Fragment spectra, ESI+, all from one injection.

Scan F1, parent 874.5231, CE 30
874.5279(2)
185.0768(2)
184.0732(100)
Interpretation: Tentative composition C46H78NNaO11P+. This ion alone may not settle the call. It comes off at 3.6 min.

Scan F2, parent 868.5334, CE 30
868.5350(3) "C46H79NO12P+ precursor"
185.0771(3)
184.0732(100) "C5H15NO4P+"
Interpretation: Tentative composition C46H79NO12P+. It comes off at 3.5 min.

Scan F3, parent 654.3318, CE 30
637.3035(56) "C33H51O8P2+ (NH3 lost)"
581.2425(100) "C29H43O8P2+ (C4H11N lost)"
525.1802(26) "C25H35O8P2+"
523.9432(3)
469.1148(4)
393.0860(8) "C15H23O8P2+"
337.0222(6) "C11H15O8P2+"
246.1356(7)
216.1235(5) "C10H18NO4+"
184.0733(11) "C5H15NO4P+"
123.1167(8) "C9H15+"
87.1026(3)
Interpretation: Tentative composition C33H54NO8P2+. It comes off at 3.5 min.
Chance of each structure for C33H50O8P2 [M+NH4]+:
- CC(C)(C)c1ccc(OP2(=O)OCC3(CO2)COP(=O)(Oc2ccc(C(C)(C)C)cc2C(C)(C)C)OC3)c(C(C)(C)C)c1 0.33
- other 0.67

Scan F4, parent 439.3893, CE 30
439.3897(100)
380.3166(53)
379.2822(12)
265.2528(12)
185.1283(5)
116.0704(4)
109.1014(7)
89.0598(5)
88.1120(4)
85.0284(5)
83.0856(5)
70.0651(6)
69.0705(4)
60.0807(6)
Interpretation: Ion formula C26H51N2O3+; adduct and structure open. The spectrum may be mixed. It comes off at 3.5 min.

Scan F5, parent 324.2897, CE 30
121.1014(18) "C9H13+"
91.9160(17)
62.0598(100) "C2H8NO+"
50.0091(17)
Interpretation: Probably NAE 18:2, C20H37NO2, as [M+H]+. The spectrum may be mixed. It comes off at 3.5 min.

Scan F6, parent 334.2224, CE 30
187.1824(36)
169.0851(37) "C9H13O3+"
149.0596(35) "C9H9O2+"
131.0704(49) "C6H11O3+"
123.0811(46) "C8H11O+"
116.9710(33)
115.0753(39) "C6H11O2+"
113.0595(89) "C6H9O2+"
109.0649(49) "C7H9O+"
101.0593(50) "C5H9O2+"
99.0441(58) "C5H7O2+"
97.0649(100) "C6H9O+"
95.1290(37)
95.0857(44) "C7H11+"
Interpretation: Tentative composition C16H32NO6+. The spectrum may be mixed. It comes off at 3.5 min.

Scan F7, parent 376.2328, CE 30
113.0599(45) "C6H9O2+"
99.0438(71) "C5H7O2+"
97.0649(63) "C6H9O+"
88.1117(100) "C5H14N+"
Interpretation: Tentative composition C18H34NO7+. This ion alone may not settle the call. It comes off at 3.5 min.

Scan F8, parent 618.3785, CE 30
393.3019(3)
345.3491(2)
339.2895(3)
216.1240(2)
184.0725(11) "C5H15NO4P+"
125.0847(2)
124.0764(6) "C7H10NO+"
88.1119(100) "C5H14N+"
Interpretation: A weak lead: PE 26:3;O, C31H56NO9P, [M+H]+. A better scan would help confirm this. It comes off at 3.6 min.

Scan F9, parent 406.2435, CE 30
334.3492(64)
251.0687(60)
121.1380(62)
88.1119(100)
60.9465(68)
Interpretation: Tentative composition C19H36NO8+. This ion alone may not settle the call. Some main peaks are unassigned, so the spectrum may be mixed. It comes off at 3.5 min.

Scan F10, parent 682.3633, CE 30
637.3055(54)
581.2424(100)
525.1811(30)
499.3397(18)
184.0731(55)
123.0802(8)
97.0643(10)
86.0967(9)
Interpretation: Mass differences fit C2H7N to 637.3055. By mass alone: 123.0802 C8H11O+, 97.0643 C6H9O+, 86.0967 C5H12N+. Tentative formulas, best first: C44H48N3O4+ (100% of fragment height). It comes off at 3.6 min.

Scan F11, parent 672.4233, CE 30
672.4222(6) "C35H63NO9P+ precursor"
184.0732(100) "C5H15NO4P+"
133.0857(2)
86.0963(2)
Interpretation: C35H63NO9P+; most likely C35H62NO9P as [M+H]+. No structure assigned. Class: Glycerophospholipids. It comes off at 3.5 min.

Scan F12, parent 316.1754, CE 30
298.3132(100)
216.1233(74) "C10H18NO4+"
191.1568(44)
111.0799(69) "C7H11O+"
111.0447(71) "C6H7O2+"
102.0911(78) "C5H12NO+"
94.8692(55)
53.9922(50)
Interpretation: Tentative composition C15H26NO6+. This ion alone may not settle the call. The spectrum may be mixed. It comes off at 3.6 min.

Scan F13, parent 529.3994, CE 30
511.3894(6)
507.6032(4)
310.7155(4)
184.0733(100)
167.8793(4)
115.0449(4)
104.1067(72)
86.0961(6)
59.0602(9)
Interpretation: By mass alone: 104.1067 C5H14NO+, 86.0961 C5H12N+, 59.0602 C2H7N2+. It comes off at 3.5 min.

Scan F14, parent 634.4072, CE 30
634.4131(7) "C32H61NO9P+ precursor"
184.0731(100) "C5H15NO4P+"
102.1277(3)
86.0963(3)
Interpretation: A weak lead: PC 24:2;O, C32H60NO9P, [M+H]+. It comes off at 3.5 min.

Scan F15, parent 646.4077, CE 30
646.4081(4) "C33H61NO9P+ precursor"
184.0732(100) "C5H15NO4P+"
86.0965(3)
Interpretation: Tentative composition C33H61NO9P+. It comes off at 3.6 min.

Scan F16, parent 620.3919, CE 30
620.3862(4) "C31H59NO9P+ precursor"
582.3849(3)
184.0731(100) "C5H15NO4P+"
88.1119(2)
86.0963(3)
Interpretation: Tentative composition C31H59NO9P+. It comes off at 3.5 min.

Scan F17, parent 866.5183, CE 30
184.0732(100) "C5H15NO4P+"
125.0005(3)
Interpretation: Tentative composition C46H77NO12P+. It comes off at 3.6 min.
Chance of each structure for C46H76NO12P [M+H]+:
- CCC=CCC(O)C=CC=CC=CC=CC(O)C(O)CCCC(=O)OCC(COP(=O)([O-])OCC[N+](C)(C)C)OC(=O)CCCCCCCCc1oc(CCC)c(C)c1C 0.22
- CCC=CCC(O)C=CC=CC=CC=CC(O)C(O)CCCC(=O)OC(COC(=O)CCCCCCCCc1oc(CCC)c(C)c1C)COP(=O)([O-])OCC[N+](C)(C)C 0.20
- other 0.58

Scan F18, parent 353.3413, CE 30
181.1586(40) "C12H21O+"
151.1479(48) "C11H19+"
137.1323(32) "C10H17+"
123.1169(88) "C9H15+"
123.0803(46) "C8H11O+"
111.1168(91) "C8H15+"
109.1012(100) "C8H13+"
97.1013(38) "C7H13+"
95.0856(66) "C7H11+"
83.0854(28) "C6H11+"
81.0698(49) "C6H9+"
72.0805(30)
69.0698(98) "C5H9+"
63.0334(27)
Interpretation: C23H45O2+; most likely C23H44O2 as [M+H]+. No structure assigned. The spectrum may be mixed. It comes off at 3.6 min.

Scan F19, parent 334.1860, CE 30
169.0869(24)
131.1450(20)
131.0698(27) "C6H11O3+"
130.1381(26)
117.0433(23)
113.0597(45) "C6H9O2+"
111.0805(39) "C7H11O+"
101.0598(27) "C5H9O2+"
99.0436(25) "C5H7O2+"
97.0647(100) "C6H9O+"
81.0821(25)
55.0542(23) "C4H7+"
Interpretation: C15H28NO7+; most likely C15H24O7 as [M+NH4]+. No structure assigned. It comes off at 3.6 min.

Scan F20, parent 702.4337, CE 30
702.4421(4)
620.0522(2)
184.0731(100) "C5H15NO4P+"
177.1110(2)
133.0856(13)
89.0595(11)
86.0966(3)
Interpretation: A weak lead: PS 30:3, C36H64NO10P, [M+H]+. It comes off at 3.5 min.

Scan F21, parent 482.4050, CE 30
447.3929(14)
283.1758(45)
226.8294(13)
177.1119(33)
133.0858(100)
109.1004(15) "C8H13+"
104.1066(20)
102.1278(15)
89.0597(94)
88.1129(17)
71.0856(21) "C5H11+"
63.9158(12)
59.0606(13)
57.0698(16) "C4H9+"
Interpretation: C25H56NO7+; most likely C25H52O7 as [M+NH4]+. No structure assigned. Class: Organooxygen compounds. The spectrum may be mixed. It comes off at 3.6 min.
Chance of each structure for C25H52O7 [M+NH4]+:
- CCCCCCCCCCCCCOCCOCCOCCOCCOCCOCCO 0.28
- CCCCCCCCCCCC(C)OCCOCCOCCOCCOCCOCCO (in silico) 0.06
- other 0.66

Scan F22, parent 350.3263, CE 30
162.1410(39) "C12H18+•"
151.0969(100) "C6H15O4+"
123.0800(49) "C8H11O+"
113.0585(46)
89.0594(94)
85.1014(49) "C6H13+"
71.0858(53) "C5H11+"
57.0698(51) "C4H9+"
Interpretation: [M+NH4]+ of C19H40O4; a weak lead is 2-[2-(2-tridecoxyethoxy)ethoxy]ethanol, CCCCCCCCCCCCCOCCOCCOCCO or something close to it. The spectrum may be mixed. It comes off at 3.5 min.
Chance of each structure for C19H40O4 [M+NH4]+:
- 2-[2-(2-tridecoxyethoxy)ethoxy]ethanol, CCCCCCCCCCCCCOCCOCCOCCO 0.63
- 2-[2-(2-tridecan-2-yloxyethoxy)ethoxy]ethanol, CCCCCCCCCCCC(C)OCCOCCOCCO 0.04
- other 0.33

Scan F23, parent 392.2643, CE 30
150.0269(46)
149.0232(62) "C8H5O3+"
135.1168(33) "C10H15+"
123.0806(40) "C8H11O+"
121.1014(28) "C9H13+"
113.0597(48) "C6H9O2+"
99.0440(47) "C5H7O2+"
88.1118(100) "C5H14N+"
55.0541(28) "C4H7+"
Interpretation: Tentative composition C19H38NO7+. This ion alone may not settle the call. The spectrum may be mixed. It comes off at 3.5 min.

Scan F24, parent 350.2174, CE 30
151.0967(100) "C6H15O4+"
89.0592(49) "C4H9O2+"
71.0854(67) "C5H11+"
57.0699(61) "C4H9+"
Interpretation: Tentative composition C16H32NO7+. It comes off at 3.5 min.

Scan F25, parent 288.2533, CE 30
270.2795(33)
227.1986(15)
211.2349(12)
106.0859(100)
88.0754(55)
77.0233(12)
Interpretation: By mass alone: 106.0859 C4H12NO2+, 88.0754 C4H10NO+, 77.0233 C2H5O3+. The spectrum may be mixed. It comes off at 3.5 min.

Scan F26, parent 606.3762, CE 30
437.3277(3)
184.0732(100) "C5H15NO4P+"
86.0964(2)
Interpretation: A weak lead: PC 22:2;O, C30H56NO9P, [M+H]+. It comes off at 3.5 min.

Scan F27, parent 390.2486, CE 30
313.1671(60)
149.0238(100) "C8H5O3+"
102.0498(50)
88.1119(89) "C5H14N+"
76.9871(50) "CHO4+"
74.9542(51)
Interpretation: Tentative composition C19H36NO7+. A better scan would help confirm this. The spectrum may be mixed. It comes off at 3.5 min.

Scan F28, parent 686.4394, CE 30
686.4306(2) "C36H65NO9P+ precursor"
185.0764(2)
184.0732(100) "C5H15NO4P+"
86.0964(3)
Interpretation: Tentative composition C36H65NO9P+. Class: Glycerophospholipids. It comes off at 3.5 min.

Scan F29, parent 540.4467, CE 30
485.2847(12)
385.2704(7)
375.7652(8)
334.7303(20)
327.1987(6)
285.1840(8)
284.1848(7) "C15H26NO4+"
202.1065(25) "C9H16NO4+"
166.1597(7) "C11H20N+"
133.0859(23)
123.1166(24) "C9H15+"
102.0911(100)
89.0596(25)
84.0810(10)
Interpretation: Ion formula C28H62NO8+; adduct and structure open. A better scan would help confirm this. The spectrum may be mixed. It comes off at 3.5 min.

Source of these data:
Species: Caenorhabditis elegans
Instrument: Thermo Orbitrap ID-X Tribrid
Run details: time: day 1 adult; medium: NGM plates with OP50, 51 mM NaCl; material: whole worms (day 1 adults); method: positive mode lipidomics, C18; genotype: wild type; chromatography: Reversed phase; Thermo Accucore Vanquish C18+ UHPLC (100 x 2.1mm, 1.5um)
Study: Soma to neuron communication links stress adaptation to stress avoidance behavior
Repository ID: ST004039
